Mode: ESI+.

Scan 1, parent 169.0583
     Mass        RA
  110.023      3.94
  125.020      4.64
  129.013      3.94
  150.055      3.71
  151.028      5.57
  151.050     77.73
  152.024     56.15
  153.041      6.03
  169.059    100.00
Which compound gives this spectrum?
Ion formula C5H10N2NaO3+; adduct and structure open. This scan alone may not settle the call. It comes off at 16 s.

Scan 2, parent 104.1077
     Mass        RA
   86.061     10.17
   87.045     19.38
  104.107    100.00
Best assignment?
Best ion formula, uncertain: C5H14NO+. This scan alone may not settle the call. It comes off at 17 s.

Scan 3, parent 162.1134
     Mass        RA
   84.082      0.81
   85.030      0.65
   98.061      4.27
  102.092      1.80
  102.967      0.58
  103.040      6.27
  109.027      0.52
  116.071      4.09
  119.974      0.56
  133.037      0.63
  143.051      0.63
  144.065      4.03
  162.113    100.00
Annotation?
Best ion formula, uncertain: C7H16NO3+. This scan alone may not settle the call. It comes off at 18 s.

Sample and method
Organism: Mus musculus
Instrument: maXis
Data set: CalTech murine model autism study
